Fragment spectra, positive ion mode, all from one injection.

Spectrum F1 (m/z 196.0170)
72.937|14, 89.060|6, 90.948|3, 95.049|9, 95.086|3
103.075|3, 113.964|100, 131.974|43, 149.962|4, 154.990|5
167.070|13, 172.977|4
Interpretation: Probably not a sample metabolite as such: iron adduct ion, FeC6H10N3O+. Confidence 0.83. Elutes at 311 s.

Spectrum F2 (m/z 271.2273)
55.055|12 C4H7+, 57.034|17 C3H5O+, 57.070|22 C4H9+, 69.070|66 C5H9+, 71.049|9 C4H7O+
81.070|88 C6H9+, 83.086|52 C6H11+, 84.089|11, 84.960|11, 85.101|19 C6H13+
93.070|14 C7H9+, 95.085|100 C7H11+, 96.089|10, 97.101|53 C7H13+, 109.101|74 C8H13+
111.117|35 C8H15+, 121.101|14 C9H13+, 123.117|46 C9H15+, 124.087|18, 133.101|13 C10H13+
133.983|11, 135.003|17, 135.117|42 C10H15+, 148.087|15, 153.128|11 C10H17O+
180.045|9, 193.799|9, 195.138|56, 217.196|15 C16H25+ loss of 3 H2O, 230.141|80
231.124|14, 248.900|15, 255.159|42, 271.226|56 C16H31O3+ precursor
Interpretation: Best ion formula, uncertain: C16H31O3+. Confidence 0.89. Elutes at 311 s.

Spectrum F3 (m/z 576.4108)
57.070|58 C4H9+, 87.044|15 C4H7O2+, 89.060|100 C4H9O2+, 121.065|24 C8H9O+, 131.070|5 C6H11O3+
133.086|67 C6H13O3+, 147.080|10 C10H11O+, 149.096|5 C10H13O+, 165.091|19 C10H13O2+, 177.113|19 C8H17O4+
191.107|4 C12H15O2+, 209.118|7 C12H17O3+, 233.190|23 C16H25O+, 234.194|5, 277.216|31 C18H29O2+
278.220|6, 321.242|6, 447.258|9 C22H39O9+, 559.388|11 C30H55O9+ loss of NH3
Interpretation: [M+NH4]+ of C30H54O9; best candidate, uncertain: Anapoe-X-114, CC(C)(C)CC(C)(C)c1ccc(OCCOCCOCCOCCOCCOCCOCCOCCO)cc1. Confidence 0.53. Elutes at 315 s.
Chance of each structure for C30H54O9 [M+NH4]+: Anapoe-X-114, CC(C)(C)CC(C)(C)c1ccc(OCCOCCOCCOCCOCCOCCOCCOCCO)cc1 53%; CCCCCCCCc1ccc(OCCOCCOCCOCCOCCOCCOCCOCCO)cc1 11%; not listed 36%

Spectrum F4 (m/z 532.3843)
57.070|40 C4H9+ (piece *C(C)(C)C), 87.044|5 C4H7O2+, 89.060|100, 121.065|30 C8H9O+, 133.086|65
147.080|5 C10H11O+, 165.091|21 C10H13O2+, 177.112|12, 209.117|13 C12H17O3+, 233.190|19 C16H25O+ (piece *CCOc1ccc(C(C)(C)CC(C)(C)C)cc1)
277.216|27 C18H29O2+ (piece *CCOCCOc1ccc(C(C)(C)CC(C)(C)C)cc1), 278.219|6, 321.242|5, 403.233|19 C20H35O8+ (piece *c1ccc(OCCOCCOCCOCCOCCOCCOCCO)cc1), 515.357|22 C28H51O8+ loss of NH3
516.363|3
Interpretation: [M+NH4]+ of C28H50O8, probably CC(C)(C)CC(C)(C)c1ccc(OCCOCCOCCOCCOCCOCCOCCO)cc1. Class: Benzene and substituted derivatives. Confidence 0.77. Elutes at 316 s.
Chance of each structure for C28H50O8 [M+NH4]+: CC(C)(C)CC(C)(C)c1ccc(OCCOCCOCCOCCOCCOCCOCCO)cc1 77%; not listed 23%

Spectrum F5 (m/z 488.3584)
57.070|50 C4H9+ (piece *C(C)(C)C), 87.044|4, 89.060|100, 121.065|50 C8H9O+, 133.086|71
147.081|13 C10H11O+, 165.091|38 C10H13O2+, 177.113|17, 209.118|13 C12H17O3+, 233.191|15 C16H25O+ (piece *CCOc1ccc(C(C)(C)CC(C)(C)C)cc1)
234.194|4, 271.154|3, 277.216|32, 278.220|7, 321.243|7
359.207|55 C18H31O7+ (piece *c1ccc(OCCOCCOCCOCCOCCOCCO)cc1), 360.210|8, 471.331|24 C26H47O7+ loss of NH3, 472.338|3
Interpretation: [M+NH4]+ of C26H46O7, probably CC(C)(C)CC(C)(C)c1ccc(OCCOCCOCCOCCOCCOCCO)cc1. Class: Benzene and substituted derivatives. Confidence 0.78. Elutes at 316 s.
Chance of each structure for C26H46O7 [M+NH4]+: CC(C)(C)CC(C)(C)c1ccc(OCCOCCOCCOCCOCCOCCO)cc1 78%; not listed 22%

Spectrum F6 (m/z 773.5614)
57.034|9 C3H5O+, 59.050|100 C3H7O+, 64.978|4, 115.075|4, 117.091|28 C6H13O2+
175.133|9 C9H19O3+, 184.073|18
Interpretation: [M+H]+ of C39H80O14, probably CC(O)COC(C)COC(C)COC(C)COC(C)COC(C)COC(C)COC(C)COC(C)COC(C)COC(C)COC(C)COC(C)CO. Class: Organooxygen compounds. Confidence 0.75. Elutes at 309 s.
Chance of each structure for C39H80O14 [M+H]+: CC(O)COC(C)COC(C)COC(C)COC(C)COC(C)COC(C)COC(C)COC(C)COC(C)COC(C)COC(C)COC(C)CO 75%; not listed 25%

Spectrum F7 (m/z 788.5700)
57.034|13 C3H5O+, 59.050|100 C3H7O+, 97.065|5 C6H9O+, 115.076|42 C6H11O2+, 117.091|33 C6H13O2+
175.133|14 C9H19O3+, 476.722|3
Interpretation: Best ion formula, uncertain: C39H82NO14+. Confidence 0.66. Elutes at 312 s.

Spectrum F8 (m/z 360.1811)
105.034|37 C7H5O+, 106.037|3, 163.076|100 C10H11O2+, 164.079|11
Interpretation: [M+NH4]+ of C20H22O5; best candidate, uncertain: Di(propylene glycol) dibenzoate, CC(COCC(C)OC(=O)c1ccccc1)OC(=O)c1ccccc1. Class: Benzene and substituted derivatives. Confidence 0.63. Elutes at 316 s.
Chance of each structure for C20H22O5 [M+NH4]+: Di(propylene glycol) dibenzoate, CC(COCC(C)OC(=O)c1ccccc1)OC(=O)c1ccccc1 63%; 2-(2-benzoyloxypropoxy)propyl benzoate, CC(COC(=O)c1ccccc1)OCC(C)OC(=O)c1ccccc1 14%; 2-(1-benzoyloxypropan-2-yloxy)propyl benzoate, CC(COC(=O)c1ccccc1)OC(C)COC(=O)c1ccccc1 6%; 3-(3-benzoyloxypropoxy)propyl benzoate, O=C(OCCCOCCCOC(=O)c1ccccc1)c1ccccc1 4%; not listed 13%

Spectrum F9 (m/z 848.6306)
57.034|8 C3H5O+, 59.050|100 C3H7O+, 115.075|5 C6H11O2+, 117.091|37 C6H13O2+, 175.133|11 C9H19O3+
233.175|4
Interpretation: [M+NH4]+ of C42H86O15, probably CC(O)COC(C)COC(C)COC(C)COC(C)COC(C)COC(C)COC(C)COC(C)COC(C)COC(C)COC(C)COC(C)COC(C)CO. Class: Organooxygen compounds. Confidence 0.80. Elutes at 315 s.
Chance of each structure for C42H86O15 [M+NH4]+: CC(O)COC(C)COC(C)COC(C)COC(C)COC(C)COC(C)COC(C)COC(C)COC(C)COC(C)COC(C)COC(C)COC(C)CO 80%; not listed 20%

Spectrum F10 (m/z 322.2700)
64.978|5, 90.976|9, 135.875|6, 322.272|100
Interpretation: The ion is C18H37NNaO2+. Another ion of the same compound would help confirm this. Elutes at 310 s.

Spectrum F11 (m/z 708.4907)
57.070|48 C4H9+ (piece *C(C)(C)C), 87.044|21 C4H7O2+, 89.060|100 C4H9O2+ (piece *CCOCCO), 94.069|3, 121.065|9 C8H9O+
133.086|52 C6H13O3+ (piece *CCOCCOCCO), 144.872|4, 177.112|16 C8H17O4+ (piece *CCOCCOCCOCCO), 193.920|5, 233.190|20 C16H25O+ (piece *CCOc1ccc(C(C)(C)CC(C)(C)C)cc1)
243.815|4, 277.216|23 C18H29O2+ (piece *CCOCCOc1ccc(C(C)(C)CC(C)(C)C)cc1), 278.222|5, 433.262|4, 434.765|4
577.596|5
Interpretation: [M+NH4]+ of C36H66O12, probably Octoxynol-11, CC(C)(C)CC(C)(C)c1ccc(OCCOCCOCCOCCOCCOCCOCCOCCOCCOCCOCCO)cc1. Class: Benzene and substituted derivatives. Confidence 0.74. Elutes at 314 s.
Chance of each structure for C36H66O12 [M+NH4]+: Octoxynol-11, CC(C)(C)CC(C)(C)c1ccc(OCCOCCOCCOCCOCCOCCOCCOCCOCCOCCOCCO)cc1 74%; CCCCCCCCc1ccc(OCCOCCOCCOCCOCCOCCOCCOCCOCCOCCOCCO)cc1 3%; not listed 23%

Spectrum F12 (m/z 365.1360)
57.070|23 C4H9+, 67.089|4, 71.086|7 C5H11+, 85.101|8 C6H13+, 87.063|5
89.060|12, 90.977|10, 100.904|5, 133.086|6, 149.024|6 C8H5O3+
157.103|5 C12H13+, 195.122|12, 222.206|5, 324.319|5, 349.297|12
365.136|100 C20H22NaO5+ precursor
Interpretation: [M+Na]+ of C20H22O5; best candidate, uncertain: Di(propylene glycol) dibenzoate, CC(COCC(C)OC(=O)c1ccccc1)OC(=O)c1ccccc1. Class: Benzene and substituted derivatives. Another ion of the same compound would help confirm this. Confidence 0.58. Elutes at 314 s.

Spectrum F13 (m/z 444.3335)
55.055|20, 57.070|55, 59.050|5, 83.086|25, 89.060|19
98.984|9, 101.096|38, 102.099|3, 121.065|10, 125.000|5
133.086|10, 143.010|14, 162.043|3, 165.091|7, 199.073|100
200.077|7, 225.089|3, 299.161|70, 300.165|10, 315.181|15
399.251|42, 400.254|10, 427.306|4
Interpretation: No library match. No confident formula. Fragments with one fitting formula: 89.060 C4H9O2+, 83.086 C6H11+, 59.050 C3H7O+, 57.070 C4H9+, 55.055 C4H7+. Possible markers: 89.060 (polyethylene glycol unit). Elutes at 316 s.

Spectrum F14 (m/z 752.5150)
56.981|3, 57.070|42 C4H9+ (piece *C(C)(C)C), 64.978|6, 87.044|25 C4H7O2+, 89.060|100 C4H9O2+ (piece *CCOCCO)
90.063|5, 118.964|4, 121.065|17 C8H9O+, 133.086|55 C6H13O3+ (piece *CCOCCOCCO), 147.080|6 C10H11O+
149.097|5 C10H13O+, 177.112|8 C8H17O4+ (piece *CCOCCOCCOCCO), 194.035|5, 207.266|4, 233.190|23 C16H25O+ (piece *CCOc1ccc(C(C)(C)CC(C)(C)C)cc1)
243.881|4, 277.215|28 C18H29O2+ (piece *CCOCCOc1ccc(C(C)(C)CC(C)(C)C)cc1), 303.346|4, 454.059|5, 491.690|4
671.054|4
Interpretation: [M+NH4]+ of C38H70O13, probably CC(C)(C)CC(C)(C)c1ccc(OCCOCCOCCOCCOCCOCCOCCOCCOCCOCCOCCOCCO)cc1. Class: Benzene and substituted derivatives. Confidence 0.74. Elutes at 313 s.
Chance of each structure for C38H70O13 [M+NH4]+: CC(C)(C)CC(C)(C)c1ccc(OCCOCCOCCOCCOCCOCCOCCOCCOCCOCCOCCOCCO)cc1 74%; CCCCCCCCc1ccc(OCCOCCOCCOCCOCCOCCOCCOCCOCCOCCOCCOCCO)cc1 4%; not listed 22%

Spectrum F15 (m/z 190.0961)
57.070|3 C4H9+, 59.050|16 C3H7O+, 66.034|4 C4H4N+, 73.029|19, 73.065|4 C4H9O+
84.044|11 C4H6NO+, 85.102|3, 87.019|4, 87.977|5, 89.060|2
101.060|6, 104.008|12, 104.045|4, 107.061|27 C6H7N2+ loss of C4H5NO, 118.086|4
121.966|11, 125.071|19 C6H9N2O+ loss of C4H3N, 130.025|16, 145.101|4, 148.087|24 C8H10N3+ loss of C2H2O
149.023|23, 149.082|10, 149.107|3, 150.055|3, 162.187|2
166.982|3, 167.056|6, 172.087|6 C10H10N3+ loss of H2O, 173.082|4, 190.096|100 C10H12N3O+ precursor
Interpretation: Best ion formula, uncertain: C10H12N3O+. This scan alone may not settle the call. Confidence 0.67. Elutes at 311 s.

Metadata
Mass spectrometer: Q Exactive
Run details: run type: standard; material: sulfa drug standard mix (sulfamethazine, sulfamethizole, sulfachloropyridazine, amitriptyline, coumarin 314)
Study: ONR RatStudy
Keywords: Sleep Deprivation
MassIVE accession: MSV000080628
